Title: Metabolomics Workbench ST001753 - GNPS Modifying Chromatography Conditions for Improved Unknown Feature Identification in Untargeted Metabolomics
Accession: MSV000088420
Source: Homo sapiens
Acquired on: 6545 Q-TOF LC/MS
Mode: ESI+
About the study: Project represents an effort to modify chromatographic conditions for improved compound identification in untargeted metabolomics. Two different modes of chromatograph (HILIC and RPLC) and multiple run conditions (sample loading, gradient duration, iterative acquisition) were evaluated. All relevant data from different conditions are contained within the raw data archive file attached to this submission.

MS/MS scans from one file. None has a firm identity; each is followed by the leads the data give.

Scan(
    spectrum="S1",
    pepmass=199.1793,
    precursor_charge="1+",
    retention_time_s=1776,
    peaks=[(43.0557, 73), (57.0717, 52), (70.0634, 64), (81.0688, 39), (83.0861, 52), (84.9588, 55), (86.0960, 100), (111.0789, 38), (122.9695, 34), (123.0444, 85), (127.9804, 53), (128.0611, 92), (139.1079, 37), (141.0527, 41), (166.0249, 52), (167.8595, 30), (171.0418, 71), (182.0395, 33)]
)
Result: Fragments with one fitting formula: 86.0960 C5H12N+.

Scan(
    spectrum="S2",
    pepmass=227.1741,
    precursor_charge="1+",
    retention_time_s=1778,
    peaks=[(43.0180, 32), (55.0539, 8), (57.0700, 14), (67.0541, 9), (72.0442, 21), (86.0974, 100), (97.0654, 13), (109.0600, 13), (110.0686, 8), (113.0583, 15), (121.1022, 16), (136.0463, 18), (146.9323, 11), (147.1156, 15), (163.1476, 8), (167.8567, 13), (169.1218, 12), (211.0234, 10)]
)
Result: Fragments with one fitting formula: 169.1218 C10H17O2+, 72.0442 C3H6NO+, 67.0541 C5H7+, 57.0700 C4H9+, 55.0539 C4H7+, 43.0180 C2H3O+.

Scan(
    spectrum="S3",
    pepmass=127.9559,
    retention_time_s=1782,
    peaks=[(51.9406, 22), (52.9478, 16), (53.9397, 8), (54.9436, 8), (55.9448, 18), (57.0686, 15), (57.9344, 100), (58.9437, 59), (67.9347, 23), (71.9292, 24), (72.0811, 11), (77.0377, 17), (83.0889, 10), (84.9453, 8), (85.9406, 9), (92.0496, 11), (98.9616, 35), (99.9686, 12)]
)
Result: Likely inorganic or metal-containing ion. Estimated probability 0.80.

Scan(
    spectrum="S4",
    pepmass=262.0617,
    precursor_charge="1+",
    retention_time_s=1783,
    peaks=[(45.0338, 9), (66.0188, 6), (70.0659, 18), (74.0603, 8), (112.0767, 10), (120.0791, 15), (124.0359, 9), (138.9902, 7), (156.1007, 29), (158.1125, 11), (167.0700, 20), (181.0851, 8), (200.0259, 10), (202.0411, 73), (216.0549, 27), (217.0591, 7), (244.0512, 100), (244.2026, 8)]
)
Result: Precursor loses H2O to 244.0512, CH2O2 to 216.0549, C2H4O2 to 202.0411. Fragments with one fitting formula: 45.0338 C2H5O+.

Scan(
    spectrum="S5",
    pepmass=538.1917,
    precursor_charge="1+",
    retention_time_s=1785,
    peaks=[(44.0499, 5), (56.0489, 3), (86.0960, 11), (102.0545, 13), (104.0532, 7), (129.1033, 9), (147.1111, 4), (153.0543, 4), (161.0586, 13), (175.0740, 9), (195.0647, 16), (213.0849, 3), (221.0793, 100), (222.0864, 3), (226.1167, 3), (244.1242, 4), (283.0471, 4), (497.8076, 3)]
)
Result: Fragments with one fitting formula: 102.0545 C4H8NO2+, 86.0960 C5H12N+.

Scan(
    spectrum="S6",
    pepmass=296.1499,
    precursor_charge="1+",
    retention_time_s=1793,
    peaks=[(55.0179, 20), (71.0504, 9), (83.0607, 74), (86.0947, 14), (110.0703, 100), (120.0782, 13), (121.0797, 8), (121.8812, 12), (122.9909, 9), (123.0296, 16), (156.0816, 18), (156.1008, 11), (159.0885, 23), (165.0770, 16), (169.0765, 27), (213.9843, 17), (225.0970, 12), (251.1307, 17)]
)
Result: Fragments with one fitting formula: 83.0607 C4H7N2+, 55.0179 C3H3O+.

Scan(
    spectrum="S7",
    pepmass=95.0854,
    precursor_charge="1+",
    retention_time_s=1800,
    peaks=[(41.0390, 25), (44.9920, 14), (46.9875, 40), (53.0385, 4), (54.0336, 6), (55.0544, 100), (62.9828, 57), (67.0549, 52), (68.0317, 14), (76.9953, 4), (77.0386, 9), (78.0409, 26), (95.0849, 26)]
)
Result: Best ion formula, uncertain: C7H11+. This spectrum alone may not be enough to confirm it. Estimated probability 0.82.
Peak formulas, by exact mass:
- 95.0849: C7H11+ (precursor)
- 67.0549: C5H7+
- 55.0544: C4H7+
- 41.0390: C3H5+

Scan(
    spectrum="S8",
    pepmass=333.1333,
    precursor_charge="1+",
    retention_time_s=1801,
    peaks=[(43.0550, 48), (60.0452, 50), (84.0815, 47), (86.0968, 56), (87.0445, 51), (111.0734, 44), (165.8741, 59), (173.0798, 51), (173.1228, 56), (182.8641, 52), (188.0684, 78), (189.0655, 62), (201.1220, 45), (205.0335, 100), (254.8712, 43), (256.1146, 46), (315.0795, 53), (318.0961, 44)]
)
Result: Not annotated.

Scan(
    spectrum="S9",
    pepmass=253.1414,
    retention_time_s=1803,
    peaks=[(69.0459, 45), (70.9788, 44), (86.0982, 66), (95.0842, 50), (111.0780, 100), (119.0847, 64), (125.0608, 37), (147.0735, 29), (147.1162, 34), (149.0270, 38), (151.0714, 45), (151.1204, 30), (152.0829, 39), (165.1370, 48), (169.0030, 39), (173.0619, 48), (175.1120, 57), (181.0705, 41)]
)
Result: Fragments with one fitting formula: 147.1162 C11H15+.

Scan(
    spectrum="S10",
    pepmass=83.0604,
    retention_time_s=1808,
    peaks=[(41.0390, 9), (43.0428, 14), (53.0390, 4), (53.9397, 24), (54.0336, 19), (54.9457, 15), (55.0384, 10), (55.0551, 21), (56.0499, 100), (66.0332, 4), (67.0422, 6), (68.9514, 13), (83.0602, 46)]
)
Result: Best ion formula, uncertain: C4H7N2+. This spectrum alone may not be enough to confirm it. Estimated probability 0.84.
Peak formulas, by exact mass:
- 83.0602: C4H7N2+ (precursor)
- 66.0332: C4H4N+
- 56.0499: C3H6N+
- 54.0336: C3H4N+
- 41.0390: C3H5+
Candidates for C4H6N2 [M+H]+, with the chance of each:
- Fomepizole, Cc1cn[nH]c1 (0.24)
- something else (0.76)

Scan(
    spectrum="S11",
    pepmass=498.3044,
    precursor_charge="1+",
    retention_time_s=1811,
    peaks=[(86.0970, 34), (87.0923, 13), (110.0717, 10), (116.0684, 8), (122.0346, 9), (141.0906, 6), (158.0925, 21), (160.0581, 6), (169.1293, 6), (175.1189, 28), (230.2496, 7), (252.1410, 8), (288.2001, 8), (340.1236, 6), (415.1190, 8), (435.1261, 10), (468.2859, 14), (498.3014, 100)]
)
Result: Fragments with one fitting formula: 158.0925 C6H12N3O2+, 141.0906 C8H13O2+, 122.0346 C5H4N3O+.

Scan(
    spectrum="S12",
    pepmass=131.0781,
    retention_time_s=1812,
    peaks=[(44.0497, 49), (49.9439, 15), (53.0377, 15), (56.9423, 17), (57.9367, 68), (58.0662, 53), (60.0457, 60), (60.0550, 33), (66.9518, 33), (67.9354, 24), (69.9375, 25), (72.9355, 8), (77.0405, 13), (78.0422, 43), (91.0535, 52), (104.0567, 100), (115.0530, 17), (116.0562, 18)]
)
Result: Unassigned.

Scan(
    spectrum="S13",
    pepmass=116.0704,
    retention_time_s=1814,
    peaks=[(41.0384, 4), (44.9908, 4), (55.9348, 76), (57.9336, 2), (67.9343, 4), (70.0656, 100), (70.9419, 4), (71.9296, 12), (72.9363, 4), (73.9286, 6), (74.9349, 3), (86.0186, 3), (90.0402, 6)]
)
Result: [M+H]+ of C5H9NO2, probably Proline, O=C(O)C1CCCN1. Estimated probability 0.78.
Peak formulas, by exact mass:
- 70.0656: C4H8N+ pyrrolinium (proline/pyrrolidine immonium)
Candidates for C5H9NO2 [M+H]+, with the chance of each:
- Proline, O=C(O)C1CCCN1 (0.78)
- something else (0.22)

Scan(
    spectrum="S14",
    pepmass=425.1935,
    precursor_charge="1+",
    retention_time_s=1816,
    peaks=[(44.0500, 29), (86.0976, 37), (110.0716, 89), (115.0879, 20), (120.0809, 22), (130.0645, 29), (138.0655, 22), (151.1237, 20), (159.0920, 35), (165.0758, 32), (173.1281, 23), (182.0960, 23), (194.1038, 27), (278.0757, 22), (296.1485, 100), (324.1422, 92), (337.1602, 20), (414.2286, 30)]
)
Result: C21H25N6O4+; most likely C21H24N6O4 as [M+H]+. No structure assigned.

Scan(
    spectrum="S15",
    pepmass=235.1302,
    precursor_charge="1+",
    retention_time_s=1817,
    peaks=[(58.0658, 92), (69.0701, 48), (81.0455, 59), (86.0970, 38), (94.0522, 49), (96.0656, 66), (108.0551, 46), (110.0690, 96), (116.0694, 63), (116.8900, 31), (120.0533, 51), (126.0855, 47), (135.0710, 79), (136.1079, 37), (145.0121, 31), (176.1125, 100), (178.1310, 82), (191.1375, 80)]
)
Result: Fragments with one fitting formula: 108.0551 C5H6N3+, 69.0701 C5H9+.

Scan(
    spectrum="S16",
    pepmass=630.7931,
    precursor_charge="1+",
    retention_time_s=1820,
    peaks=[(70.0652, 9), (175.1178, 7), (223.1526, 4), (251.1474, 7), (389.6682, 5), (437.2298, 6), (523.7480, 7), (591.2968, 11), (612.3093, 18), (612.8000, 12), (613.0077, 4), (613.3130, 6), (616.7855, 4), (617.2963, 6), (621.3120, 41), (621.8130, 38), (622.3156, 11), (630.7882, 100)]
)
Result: Fragments with one fitting formula: 70.0652 C4H8N+.

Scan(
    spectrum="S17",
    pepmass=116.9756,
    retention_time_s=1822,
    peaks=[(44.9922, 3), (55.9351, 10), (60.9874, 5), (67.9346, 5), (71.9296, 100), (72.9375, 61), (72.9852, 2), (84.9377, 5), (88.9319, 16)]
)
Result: Likely inorganic or metal-containing ion. Estimated probability 0.80.

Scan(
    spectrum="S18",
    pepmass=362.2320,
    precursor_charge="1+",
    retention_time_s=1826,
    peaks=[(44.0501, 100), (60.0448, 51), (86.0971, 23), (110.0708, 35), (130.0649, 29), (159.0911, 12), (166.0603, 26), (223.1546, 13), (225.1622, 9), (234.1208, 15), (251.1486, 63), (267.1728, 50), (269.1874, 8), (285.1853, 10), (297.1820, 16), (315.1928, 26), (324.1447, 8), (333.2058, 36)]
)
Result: Fragments with one fitting formula: 159.0911 C10H11N2+, 130.0649 C9H8N+, 110.0708 C5H8N3+, 60.0448 C2H6NO+.

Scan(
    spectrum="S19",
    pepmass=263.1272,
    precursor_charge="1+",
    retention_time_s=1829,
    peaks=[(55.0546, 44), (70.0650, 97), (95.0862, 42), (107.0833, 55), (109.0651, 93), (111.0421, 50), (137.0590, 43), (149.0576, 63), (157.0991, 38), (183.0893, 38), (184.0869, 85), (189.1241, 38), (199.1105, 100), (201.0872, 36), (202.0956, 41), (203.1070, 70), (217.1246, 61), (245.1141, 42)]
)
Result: Precursor loses C2H4O2 to 203.1070, CH2O2 + H2O to 199.1105. Fragments with one fitting formula: 109.0651 C7H9O+, 70.0650 C4H8N+, 55.0546 C4H7+.

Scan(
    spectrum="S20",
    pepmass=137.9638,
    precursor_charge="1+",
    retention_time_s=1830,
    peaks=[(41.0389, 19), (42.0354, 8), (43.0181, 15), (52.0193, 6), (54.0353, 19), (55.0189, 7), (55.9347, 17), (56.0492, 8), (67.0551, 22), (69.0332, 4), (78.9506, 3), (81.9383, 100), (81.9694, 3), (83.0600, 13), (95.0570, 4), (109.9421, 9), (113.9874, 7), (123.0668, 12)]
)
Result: Not annotated.

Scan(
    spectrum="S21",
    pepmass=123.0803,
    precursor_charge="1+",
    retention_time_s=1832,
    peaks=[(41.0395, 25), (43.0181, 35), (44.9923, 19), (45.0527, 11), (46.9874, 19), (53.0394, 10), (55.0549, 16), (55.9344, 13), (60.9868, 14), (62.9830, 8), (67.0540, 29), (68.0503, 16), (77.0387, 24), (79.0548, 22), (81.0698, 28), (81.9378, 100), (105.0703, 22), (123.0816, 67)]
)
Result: Best ion formula, uncertain: C8H11O+. This spectrum alone may not be enough to confirm it. Estimated probability 0.80.
Peak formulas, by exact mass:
- 123.0816: C8H11O+ (precursor)
- 105.0703: C8H9+
- 81.0698: C6H9+
- 79.0548: C6H7+
- 77.0387: C6H5+
- 67.0540: C5H7+
- 55.0549: C4H7+
- 53.0394: C4H5+
- 43.0181: C2H3O+
- 41.0395: C3H5+

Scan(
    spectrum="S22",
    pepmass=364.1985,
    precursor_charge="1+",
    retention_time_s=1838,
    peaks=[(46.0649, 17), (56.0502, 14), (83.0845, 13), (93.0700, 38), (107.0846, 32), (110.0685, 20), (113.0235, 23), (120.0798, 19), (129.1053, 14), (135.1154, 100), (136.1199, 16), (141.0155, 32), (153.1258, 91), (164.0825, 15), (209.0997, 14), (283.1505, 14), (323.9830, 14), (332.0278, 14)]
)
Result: Fragments with one fitting formula: 113.0235 C5H5O3+, 93.0700 C7H9+, 46.0649 C2H8N+.

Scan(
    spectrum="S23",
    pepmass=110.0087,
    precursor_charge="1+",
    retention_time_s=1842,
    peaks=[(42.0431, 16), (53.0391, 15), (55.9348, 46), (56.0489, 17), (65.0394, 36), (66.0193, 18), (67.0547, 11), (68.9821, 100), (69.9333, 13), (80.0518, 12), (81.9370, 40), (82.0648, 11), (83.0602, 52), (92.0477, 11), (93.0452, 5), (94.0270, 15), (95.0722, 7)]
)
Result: Precursor loses CO2 to 66.0193.

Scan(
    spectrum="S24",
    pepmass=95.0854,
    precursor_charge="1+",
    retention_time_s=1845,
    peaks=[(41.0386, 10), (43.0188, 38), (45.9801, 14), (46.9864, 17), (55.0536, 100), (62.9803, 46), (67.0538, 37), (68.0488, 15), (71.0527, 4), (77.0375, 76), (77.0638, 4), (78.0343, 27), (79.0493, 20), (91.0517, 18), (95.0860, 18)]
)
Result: Composition C7H11+; not identified further.

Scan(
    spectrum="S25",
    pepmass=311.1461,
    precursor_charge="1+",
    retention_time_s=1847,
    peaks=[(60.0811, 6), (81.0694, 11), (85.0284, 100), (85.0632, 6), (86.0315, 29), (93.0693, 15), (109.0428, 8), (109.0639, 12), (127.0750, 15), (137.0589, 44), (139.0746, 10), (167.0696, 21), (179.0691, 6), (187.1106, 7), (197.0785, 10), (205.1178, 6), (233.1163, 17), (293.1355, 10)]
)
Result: Fragments with one fitting formula: 127.0750 C7H11O2+, 93.0693 C7H9+, 85.0284 C4H5O2+, 81.0694 C6H9+, 60.0811 C3H10N+.
